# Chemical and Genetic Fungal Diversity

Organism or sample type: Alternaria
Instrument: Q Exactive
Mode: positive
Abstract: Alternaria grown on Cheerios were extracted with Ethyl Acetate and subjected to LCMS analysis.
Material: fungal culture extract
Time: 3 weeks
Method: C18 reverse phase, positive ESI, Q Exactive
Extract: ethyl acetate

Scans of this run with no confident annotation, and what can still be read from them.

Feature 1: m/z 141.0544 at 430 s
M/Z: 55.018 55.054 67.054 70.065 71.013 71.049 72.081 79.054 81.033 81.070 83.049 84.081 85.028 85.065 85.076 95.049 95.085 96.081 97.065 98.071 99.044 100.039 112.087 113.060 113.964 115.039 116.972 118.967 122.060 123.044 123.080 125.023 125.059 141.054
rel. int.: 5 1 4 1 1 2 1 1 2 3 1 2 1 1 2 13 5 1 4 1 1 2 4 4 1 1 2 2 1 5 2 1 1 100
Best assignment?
Losses from the precursor: H2O to 123.044, CO to 113.060, CH2O2 to 95.049, C2H2O3 to 67.054. Low-mass fragments fit 125.023 C6H5O3+, 123.044 C7H7O2+, 115.039 C5H7O3+, 113.060 C6H9O2+, 100.039 C4H6NO2+, 99.044 C5H7O2+, 97.065 C6H9O+, 95.049 C6H7O+, 85.065 C5H9O+, 83.049 C5H7O+, 81.070 C6H9+, 81.033 C5H5O+, 79.054 C6H7+, 71.049 C4H7O+, 71.013 C3H3O2+, 67.054 C5H7+, 55.054 C4H7+, 55.018 C3H3O+.

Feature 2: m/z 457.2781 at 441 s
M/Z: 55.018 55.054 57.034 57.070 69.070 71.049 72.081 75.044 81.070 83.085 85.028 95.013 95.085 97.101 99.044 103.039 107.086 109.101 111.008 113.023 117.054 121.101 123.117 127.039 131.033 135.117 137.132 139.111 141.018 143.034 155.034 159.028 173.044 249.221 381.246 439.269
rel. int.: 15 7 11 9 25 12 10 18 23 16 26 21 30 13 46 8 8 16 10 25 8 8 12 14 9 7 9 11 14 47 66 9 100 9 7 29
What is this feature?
Losses from the precursor: H2O to 439.269. Low-mass fragments fit 173.044 C7H9O5+, 159.028 C6H7O5+, 155.034 C7H7O4+, 143.034 C6H7O4+, 141.018 C6H5O4+, 139.111 C9H15O+, 137.132 C10H17+, 135.117 C10H15+, 127.039 C6H7O3+, 123.117 C9H15+, 117.054 C5H9O3+, 113.023 C5H5O3+, 111.008 C5H3O3+, 109.101 C8H13+, 107.086 C8H11+, 103.039 C4H7O3+, 99.044 C5H7O2+, 97.101 C7H13+, 95.085 C7H11+, 95.013 C5H3O2+, 85.028 C4H5O2+, 83.085 C6H11+, 81.070 C6H9+, 75.044 C3H7O2+, 72.081 C4H10N+, 71.049 C4H7O+, 69.070 C5H9+, 57.070 C4H9+, 57.034 C3H5O+, 55.054 C4H7+, 55.018 C3H3O+.

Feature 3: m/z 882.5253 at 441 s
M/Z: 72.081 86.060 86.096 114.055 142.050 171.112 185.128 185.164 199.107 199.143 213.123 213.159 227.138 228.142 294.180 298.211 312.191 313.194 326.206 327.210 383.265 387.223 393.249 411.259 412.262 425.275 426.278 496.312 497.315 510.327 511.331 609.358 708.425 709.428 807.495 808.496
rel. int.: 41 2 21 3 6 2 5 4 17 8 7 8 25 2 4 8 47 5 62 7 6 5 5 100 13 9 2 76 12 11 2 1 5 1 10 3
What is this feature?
Losses from the precursor: C2H5NO2 to 807.495. Low-mass fragments fit 142.050 C6H8NO3+, 86.096 C5H12N+, 72.081 C4H10N+. Often a marker: 86.096 (leucine or isoleucine immonium); isomers are possible.

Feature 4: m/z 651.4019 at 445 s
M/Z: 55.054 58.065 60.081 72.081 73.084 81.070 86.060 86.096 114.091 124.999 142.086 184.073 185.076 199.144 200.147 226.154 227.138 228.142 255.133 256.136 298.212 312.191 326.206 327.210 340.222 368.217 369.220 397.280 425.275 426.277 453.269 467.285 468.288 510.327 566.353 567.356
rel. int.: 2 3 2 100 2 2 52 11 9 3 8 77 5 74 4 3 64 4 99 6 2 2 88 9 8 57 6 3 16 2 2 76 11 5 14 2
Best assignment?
The ion at 326.206 would be the monomer if this is a proton-bound dimer. Low-mass fragments fit 142.086 C7H12NO2+, 114.091 C6H12NO+, 86.096 C5H12N+, 86.060 C4H8NO+, 72.081 C4H10N+.

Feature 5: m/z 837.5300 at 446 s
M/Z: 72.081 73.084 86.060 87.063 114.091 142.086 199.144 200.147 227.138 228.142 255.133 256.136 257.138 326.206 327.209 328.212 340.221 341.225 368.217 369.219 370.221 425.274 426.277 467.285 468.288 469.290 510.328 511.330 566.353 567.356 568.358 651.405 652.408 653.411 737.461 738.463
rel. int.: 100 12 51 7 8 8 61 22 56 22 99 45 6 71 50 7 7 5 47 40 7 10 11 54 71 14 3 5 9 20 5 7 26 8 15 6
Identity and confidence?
Low-mass fragments fit 142.086 C7H12NO2+, 114.091 C6H12NO+, 86.060 C4H8NO+, 72.081 C4H10N+.

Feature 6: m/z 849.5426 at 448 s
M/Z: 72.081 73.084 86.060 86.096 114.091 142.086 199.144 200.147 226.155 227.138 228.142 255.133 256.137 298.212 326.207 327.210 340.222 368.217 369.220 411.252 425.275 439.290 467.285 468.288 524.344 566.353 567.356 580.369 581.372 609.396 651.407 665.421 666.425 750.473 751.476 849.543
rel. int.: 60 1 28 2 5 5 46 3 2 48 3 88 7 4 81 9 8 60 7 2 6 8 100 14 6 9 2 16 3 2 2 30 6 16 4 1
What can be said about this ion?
Low-mass fragments fit 142.086 C7H12NO2+, 86.060 C4H8NO+, 72.081 C4H10N+.

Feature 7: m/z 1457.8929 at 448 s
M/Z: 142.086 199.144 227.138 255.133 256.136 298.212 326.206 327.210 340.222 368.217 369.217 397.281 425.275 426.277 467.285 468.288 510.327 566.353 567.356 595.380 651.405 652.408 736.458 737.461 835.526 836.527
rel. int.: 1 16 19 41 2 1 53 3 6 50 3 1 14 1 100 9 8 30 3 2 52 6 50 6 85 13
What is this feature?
C71H130N3O27+; most likely C71H129N3O27 as [M+H]+. No structure assigned. The selected precursor is its M+1 isotope peak.

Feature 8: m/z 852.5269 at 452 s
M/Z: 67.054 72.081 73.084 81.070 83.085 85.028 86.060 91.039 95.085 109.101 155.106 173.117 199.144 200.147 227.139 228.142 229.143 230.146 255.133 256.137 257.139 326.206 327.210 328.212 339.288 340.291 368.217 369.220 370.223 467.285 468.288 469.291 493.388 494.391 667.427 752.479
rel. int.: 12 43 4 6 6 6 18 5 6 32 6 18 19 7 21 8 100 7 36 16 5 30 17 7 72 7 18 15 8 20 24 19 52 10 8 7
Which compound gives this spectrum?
Low-mass fragments fit 173.117 C9H17O3+, 155.106 C9H15O2+, 109.101 C8H13+, 95.085 C7H11+, 91.039 C3H7O3+, 86.060 C4H8NO+, 85.028 C4H5O2+, 83.085 C6H11+, 81.070 C6H9+, 72.081 C4H10N+, 67.054 C5H7+.

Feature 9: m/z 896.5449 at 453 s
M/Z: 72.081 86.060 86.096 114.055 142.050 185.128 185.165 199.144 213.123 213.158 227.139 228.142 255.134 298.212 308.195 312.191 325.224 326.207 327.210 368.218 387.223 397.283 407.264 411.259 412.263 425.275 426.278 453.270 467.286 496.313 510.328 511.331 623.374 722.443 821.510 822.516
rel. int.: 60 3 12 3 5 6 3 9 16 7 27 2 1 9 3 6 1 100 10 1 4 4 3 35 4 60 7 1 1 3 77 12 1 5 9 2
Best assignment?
Low-mass fragments fit 142.050 C6H8NO3+, 86.096 C5H12N+, 72.081 C4H10N+.

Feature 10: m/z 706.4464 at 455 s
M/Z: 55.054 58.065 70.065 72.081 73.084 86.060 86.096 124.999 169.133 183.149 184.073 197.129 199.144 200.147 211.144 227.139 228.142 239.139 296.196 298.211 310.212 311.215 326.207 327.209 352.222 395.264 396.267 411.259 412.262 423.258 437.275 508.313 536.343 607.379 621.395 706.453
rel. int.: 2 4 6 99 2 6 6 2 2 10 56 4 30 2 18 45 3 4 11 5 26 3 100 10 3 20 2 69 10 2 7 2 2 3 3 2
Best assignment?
Low-mass fragments fit 86.096 C5H12N+, 86.060 C4H8NO+, 72.081 C4H10N+, 70.065 C4H8N+. Formula candidates: C34H64N3O12+, score 0.08.

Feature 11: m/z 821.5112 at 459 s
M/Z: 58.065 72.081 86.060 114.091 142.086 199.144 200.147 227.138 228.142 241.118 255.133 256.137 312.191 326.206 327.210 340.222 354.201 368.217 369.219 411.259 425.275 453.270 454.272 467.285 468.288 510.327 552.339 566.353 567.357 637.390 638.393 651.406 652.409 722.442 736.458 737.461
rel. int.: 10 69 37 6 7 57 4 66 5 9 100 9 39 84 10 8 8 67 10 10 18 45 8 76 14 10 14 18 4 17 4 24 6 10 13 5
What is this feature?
Low-mass fragments fit 142.086 C7H12NO2+, 114.091 C6H12NO+, 86.060 C4H8NO+, 72.081 C4H10N+, 58.065 C3H8N+.

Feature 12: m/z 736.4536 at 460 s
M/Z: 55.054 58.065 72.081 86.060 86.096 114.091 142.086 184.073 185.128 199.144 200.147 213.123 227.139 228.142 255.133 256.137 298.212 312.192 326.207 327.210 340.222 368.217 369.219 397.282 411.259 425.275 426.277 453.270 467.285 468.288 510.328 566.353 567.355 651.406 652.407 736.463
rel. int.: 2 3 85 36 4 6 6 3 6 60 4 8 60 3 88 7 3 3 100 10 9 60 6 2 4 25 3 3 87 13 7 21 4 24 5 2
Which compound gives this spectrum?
Low-mass fragments fit 142.086 C7H12NO2+, 114.091 C6H12NO+, 86.060 C4H8NO+, 72.081 C4H10N+.

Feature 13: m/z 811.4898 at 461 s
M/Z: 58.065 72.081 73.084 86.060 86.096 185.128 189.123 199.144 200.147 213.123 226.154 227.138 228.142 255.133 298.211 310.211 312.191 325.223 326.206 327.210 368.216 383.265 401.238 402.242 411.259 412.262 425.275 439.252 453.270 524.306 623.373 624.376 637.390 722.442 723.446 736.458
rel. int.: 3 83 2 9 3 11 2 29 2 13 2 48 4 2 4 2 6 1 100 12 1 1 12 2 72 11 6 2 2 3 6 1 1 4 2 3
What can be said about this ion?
Low-mass fragments fit 86.060 C4H8NO+, 72.081 C4H10N+.

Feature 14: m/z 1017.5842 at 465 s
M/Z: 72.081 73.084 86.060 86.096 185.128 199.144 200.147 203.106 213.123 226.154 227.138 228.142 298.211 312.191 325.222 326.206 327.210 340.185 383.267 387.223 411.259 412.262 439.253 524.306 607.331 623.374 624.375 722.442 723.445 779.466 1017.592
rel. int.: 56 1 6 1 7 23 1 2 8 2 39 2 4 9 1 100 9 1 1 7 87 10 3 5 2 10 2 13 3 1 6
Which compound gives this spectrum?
Low-mass fragments fit 86.060 C4H8NO+, 72.081 C4H10N+.

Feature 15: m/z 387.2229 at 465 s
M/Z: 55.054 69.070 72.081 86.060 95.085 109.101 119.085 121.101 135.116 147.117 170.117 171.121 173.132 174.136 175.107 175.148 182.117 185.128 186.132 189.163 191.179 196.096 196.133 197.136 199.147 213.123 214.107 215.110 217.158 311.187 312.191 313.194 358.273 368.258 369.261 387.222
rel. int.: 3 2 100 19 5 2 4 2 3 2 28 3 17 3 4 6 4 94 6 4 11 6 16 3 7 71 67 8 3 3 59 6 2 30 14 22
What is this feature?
C17H31N4O6+; most likely C17H30N4O6 as [M+H]+. No structure assigned. This scan alone may not settle the call.
Peaks:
  72.081 C4H10N+
  86.060 C4H8NO+
  95.085 C7H11+
  170.117 C9H16NO2+
  173.132 C13H17+
  175.107 C7H15N2O3+
  175.148 C13H19+
  182.117 C10H16NO2+
  185.128 C9H17N2O2+
  189.163 C14H21+
  191.179 C14H23+
  196.096 C10H14NO3+
  196.133 C11H18NO2+
  199.147 C15H19+
  213.123 C10H17N2O3+
  214.107 C10H16NO4+
  312.191 C15H26N3O4+
  387.222 C17H31N4O6+ (precursor)
Chance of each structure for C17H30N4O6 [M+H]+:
  CC(C)C(NC(=O)C1CC(O)CN1)C(=O)NC(C(=O)NCC(=O)O)C(C)C (in silico) 0.16
  not listed 0.84

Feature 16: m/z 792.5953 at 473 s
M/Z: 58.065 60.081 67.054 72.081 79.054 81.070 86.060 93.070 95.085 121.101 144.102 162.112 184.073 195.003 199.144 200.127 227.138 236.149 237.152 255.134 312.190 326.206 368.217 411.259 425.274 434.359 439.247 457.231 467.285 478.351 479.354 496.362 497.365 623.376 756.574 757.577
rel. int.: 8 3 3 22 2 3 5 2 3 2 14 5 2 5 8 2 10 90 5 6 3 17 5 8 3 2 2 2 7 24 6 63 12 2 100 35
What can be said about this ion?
Losses from the precursor: 2 H2O to 756.574. Low-mass fragments fit 162.112 C7H16NO3+, 144.102 C7H14NO2+, 72.081 C4H10N+, 58.065 C3H8N+.
